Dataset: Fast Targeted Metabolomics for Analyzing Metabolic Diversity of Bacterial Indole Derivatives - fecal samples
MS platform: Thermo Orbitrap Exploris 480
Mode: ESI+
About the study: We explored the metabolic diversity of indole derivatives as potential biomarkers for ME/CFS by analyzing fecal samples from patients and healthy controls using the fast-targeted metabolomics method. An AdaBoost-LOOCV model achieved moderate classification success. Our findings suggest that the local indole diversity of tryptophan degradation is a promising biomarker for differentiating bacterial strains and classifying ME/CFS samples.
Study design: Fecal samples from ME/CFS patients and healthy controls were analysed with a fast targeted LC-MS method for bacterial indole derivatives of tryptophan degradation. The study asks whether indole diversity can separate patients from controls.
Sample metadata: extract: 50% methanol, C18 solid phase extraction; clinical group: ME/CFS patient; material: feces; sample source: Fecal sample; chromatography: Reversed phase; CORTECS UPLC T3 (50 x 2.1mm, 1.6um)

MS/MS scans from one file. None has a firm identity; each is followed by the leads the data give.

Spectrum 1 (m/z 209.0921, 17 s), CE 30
55.0545 / 425 <C4H7+ loss of C6H6N2O3>, 59.0495 / 60 <C3H7O+ loss of C7H6N2O2>, 83.0496 / 138 <C5H7O+ loss of C5H6N2O2>, 84.0812 / 29, 101.0603 / 999 <C5H9O2+ loss of C5H4N2O>, 109.0766 / 858 <C6H9N2+ loss of C4H4O3>, 209.0939 / 55 <C10H13N2O3+ (precursor)>
Identity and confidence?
Likely formula C10H12N2O3 ([M+H]+, ion C10H13N2O3+). (p = 0.82)

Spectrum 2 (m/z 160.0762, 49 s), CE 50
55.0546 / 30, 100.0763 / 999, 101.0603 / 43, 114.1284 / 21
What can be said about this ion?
Composition C10H10NO+; not identified further.

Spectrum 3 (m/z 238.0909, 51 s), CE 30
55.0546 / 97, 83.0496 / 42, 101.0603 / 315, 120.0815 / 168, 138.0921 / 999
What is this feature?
Tentative composition C11H13N2O4+. The selected precursor is its M+1 isotope peak. (p = 0.86)

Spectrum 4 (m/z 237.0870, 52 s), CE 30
55.0546 / 362 <C4H7+ loss of C7H6N2O4>, 59.0495 / 50 <C3H7O+ loss of C8H6N2O3>, 70.0656 / 36, 83.0496 / 111 <C5H7O+ loss of C6H6N2O3>, 87.0446 / 22, 101.0603 / 881 <C5H9O2+ loss of C6H4N2O2>, 120.0815 / 123 <C8H10N+ loss of C3H3NO4>, 121.0516 / 29, 137.1081 / 999 <C8H13N2+ loss of C3O4>, 160.0767 / 25, 164.1067 / 74, 178.0874 / 82 <C10H12NO2+ loss of CHNO2>, 191.1192 / 33, 201.0756 / 40, 207.1254 / 109, 219.1138 / 83, 220.0981 / 23, 237.0880 / 36 <C11H13N2O4+ (precursor)>
Best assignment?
Tentative composition C11H13N2O4+. This scan alone may not settle the call. (p = 0.87)

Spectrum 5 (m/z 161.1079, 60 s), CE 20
87.0268 / 103, 115.0219 / 26, 133.0327 / 26, 134.0973 / 28, 144.0817 / 999 <C10H10N+ loss of NH3>, 161.1084 / 167 <C10H13N2+ (precursor)>
What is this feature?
Tentatively Tryptamine, NCCc1c[nH]c2ccccc12 (C10H12N2, [M+H]+). (p = 0.69).
Ranked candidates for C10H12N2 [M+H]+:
  Tryptamine, NCCc1c[nH]c2ccccc12, p=0.69
  something else, p=0.31

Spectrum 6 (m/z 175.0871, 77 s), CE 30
81.0704 / 31, 87.0446 / 105, 91.0547 / 36, 105.0705 / 60 <C8H9+ loss of C2H2N2O>, 117.0706 / 32, 119.0862 / 999 <C9H11+ loss of CN2O>, 129.0706 / 21, 131.0864 / 20, 133.1021 / 87, 147.0813 / 35, 147.1178 / 129, 157.1023 / 48, 160.0894 / 112, 175.0876 / 119 <C10H11N2O+ (precursor)>
Which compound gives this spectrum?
Likely formula C10H10N2O ([M+H]+, ion C10H11N2O+). (p = 0.78)

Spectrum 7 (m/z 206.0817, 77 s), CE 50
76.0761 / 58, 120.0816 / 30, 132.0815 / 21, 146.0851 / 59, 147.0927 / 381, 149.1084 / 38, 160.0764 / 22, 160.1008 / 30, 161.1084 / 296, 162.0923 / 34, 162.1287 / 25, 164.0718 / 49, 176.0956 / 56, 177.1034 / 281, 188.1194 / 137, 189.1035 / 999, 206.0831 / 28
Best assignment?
Composition C11H12NO3+; not identified further. This scan alone may not settle the call. Some main peaks are unassigned, so the spectrum may be mixed.

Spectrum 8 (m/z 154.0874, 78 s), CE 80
41.0388 / 141 <C3H5+ loss of C5H7NO2>, 42.0341 / 256 <C2H4N+ loss of C6H8O2>, 43.0182 / 104 <C2H3O+ loss of C6H9NO>, 53.0389 / 420 <C4H5+ loss of C4H7NO2>, 55.0546 / 187 <C4H7+ loss of C4H5NO2>, 56.0499 / 195 <C3H6N+ loss of C5H6O2>, 57.0338 / 196 <C3H5O+ loss of C5H7NO>, 68.0136 / 195 <C3H2NO+ loss of C5H10O>, 68.0262 / 582, 68.0500 / 138 <C4H6N+ loss of C4H6O2>, 70.0656 / 999 <C4H8N+ loss of C4H4O2>, 80.0500 / 836 <C5H6N+ loss of C3H6O2>, 81.0340 / 487 <C5H5O+ loss of C3H7NO>, 82.0656 / 352 <C5H8N+ loss of C3H4O2>, 98.0607 / 793 <C5H8NO+ loss of C3H4O>, 108.0451 / 794 <C6H6NO+ loss of C2H6O>, 110.0608 / 114 <C6H8NO+ loss of C2H4O>, 126.0557 / 227 <C6H8NO2+ loss of C2H4>
Annotation?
Likely formula C8H11NO2 ([M+H]+, ion C8H12NO2+). (p = 0.76)

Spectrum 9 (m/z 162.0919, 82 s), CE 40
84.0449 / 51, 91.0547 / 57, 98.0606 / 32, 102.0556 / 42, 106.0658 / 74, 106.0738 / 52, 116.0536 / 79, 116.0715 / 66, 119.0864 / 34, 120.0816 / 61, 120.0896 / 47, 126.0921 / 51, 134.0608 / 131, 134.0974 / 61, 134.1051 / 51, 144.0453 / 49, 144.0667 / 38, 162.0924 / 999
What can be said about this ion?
Composition C10H12NO+; not identified further.

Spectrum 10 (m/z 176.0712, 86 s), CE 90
42.0341 / 379 <C2H4N+ loss of C8H6O2>, 43.0182 / 314 <C2H3O+ loss of C8H7NO>, 55.0546 / 999 <C4H7+ loss of C6H3NO2>, 58.0656 / 339, 70.0657 / 345, 77.0391 / 534 <C6H5+ loss of C4H5NO2>, 79.0548 / 919 <C6H7+ loss of C4H3NO2>, 91.0548 / 760 <C7H7+ loss of C3H3NO2>, 92.0582 / 360, 95.0497 / 788 <C6H7O+ loss of C4H3NO>, 103.0549 / 392 <C8H7+ loss of C2H3NO2>, 105.0454 / 486, 105.0706 / 339 <C8H9+ loss of C2HNO2>, 106.0659 / 609 <C7H8N+ loss of C3H2O2>, 106.0738 / 729, 118.0660 / 424 <C8H8N+ loss of C2H2O2>, 120.0816 / 319 <C8H10N+ loss of C2O2>, 130.0659 / 366 <C9H8N+ loss of CH2O2>
Best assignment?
Likely formula C10H9NO2 ([M+H]+, ion C10H10NO2+). (p = 0.77)

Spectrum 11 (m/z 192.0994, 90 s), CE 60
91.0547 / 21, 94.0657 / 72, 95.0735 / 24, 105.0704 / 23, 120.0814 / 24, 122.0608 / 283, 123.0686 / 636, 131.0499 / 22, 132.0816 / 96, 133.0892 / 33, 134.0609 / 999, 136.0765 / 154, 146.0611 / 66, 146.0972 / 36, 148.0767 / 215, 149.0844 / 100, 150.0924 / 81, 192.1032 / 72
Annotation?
By mass alone: 122.0608 C7H8NO+, 94.0657 C6H8N+. No formula scored well. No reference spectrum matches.

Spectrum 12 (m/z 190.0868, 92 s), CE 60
55.0182 / 276 <C3H3O+ loss of C8H9NO>, 55.0546 / 95 <C4H7+ loss of C7H5NO2>, 72.0812 / 52, 91.0548 / 428 <C7H7+ loss of C4H5NO2>, 105.0343 / 47 <C7H5O+ loss of C4H7NO>, 105.0705 / 123 <C8H9+ loss of C3H3NO2>, 106.0659 / 92 <C7H8N+ loss of C4H4O2>, 116.0501 / 101 <C8H6N+ loss of C3H6O2>, 117.0705 / 131 <C9H9+ loss of C2H3NO2>, 118.0660 / 57 <C8H8N+ loss of C3H4O2>, 120.0817 / 44 <C8H10N+ loss of C3H2O2>, 130.0659 / 999 <C9H8N+ loss of C2H4O2>, 134.0610 / 54 <C8H8NO+ loss of C3H4O>, 143.0738 / 41, 144.0816 / 227 <C10H10N+ loss of CH2O2>, 148.0766 / 50 <C9H10NO+ loss of C2H2O>, 162.0560 / 51 <C9H8NO2+ loss of C2H4>, 190.0875 / 62 <C11H12NO2+ (precursor)>
Which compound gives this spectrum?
Tentatively Indole-3-propionic acid, O=C(O)CCc1c[nH]c2ccccc12 (C11H11NO2, [M+H]+). (p = 0.53).
Ranked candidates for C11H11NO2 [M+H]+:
  Indole-3-propionic acid, O=C(O)CCc1c[nH]c2ccccc12, p=0.53
  something else, p=0.47

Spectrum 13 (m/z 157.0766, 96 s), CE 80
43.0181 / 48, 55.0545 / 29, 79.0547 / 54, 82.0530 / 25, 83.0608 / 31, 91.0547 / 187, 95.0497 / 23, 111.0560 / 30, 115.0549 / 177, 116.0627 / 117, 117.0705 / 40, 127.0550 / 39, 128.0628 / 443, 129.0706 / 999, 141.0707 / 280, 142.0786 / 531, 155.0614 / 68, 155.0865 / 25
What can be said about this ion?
By mass alone: 155.0614 C10H7N2+, 129.0706 C10H9+, 115.0549 C9H7+, 79.0547 C6H7+. No formula scored well. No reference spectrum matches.

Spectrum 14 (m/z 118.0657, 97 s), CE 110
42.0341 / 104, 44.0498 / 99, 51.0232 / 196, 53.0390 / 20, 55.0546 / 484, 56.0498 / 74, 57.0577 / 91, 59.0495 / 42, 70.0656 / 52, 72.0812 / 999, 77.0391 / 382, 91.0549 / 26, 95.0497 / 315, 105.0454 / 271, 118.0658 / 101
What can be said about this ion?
Tentative composition C8H8N+. Possibly formed in the source. Some main peaks are unassigned, so the spectrum may be mixed.

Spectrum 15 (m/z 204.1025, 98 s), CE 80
55.0545 / 248 <C4H7+ loss of C8H7NO2>, 58.9954 / 227, 67.0547 / 133 <C5H7+ loss of C7H7NO2>, 68.0499 / 125 <C4H6N+ loss of C8H8O2>, 81.0704 / 113 <C6H9+ loss of C6H5NO2>, 84.0449 / 541 <C4H6NO+ loss of C8H8O>, 91.0547 / 261 <C7H7+ loss of C5H7NO2>, 92.0583 / 141, 93.0705 / 101 <C7H9+ loss of C5H5NO2>, 103.0550 / 190 <C8H7+ loss of C4H7NO2>, 104.0627 / 471 <C8H8+•>, 105.0705 / 128 <C8H9+ loss of C4H5NO2>, 106.0740 / 126, 130.0661 / 190 <C9H8N+ loss of C3H6O2>, 144.0815 / 158 <C10H10N+ loss of C2H4O2>, 158.0608 / 126 <C10H8NO+ loss of C2H6O>, 189.0709 / 118, 202.0789 / 999
Which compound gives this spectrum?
Composition C12H14NO2+; not identified further. (p = 0.91)
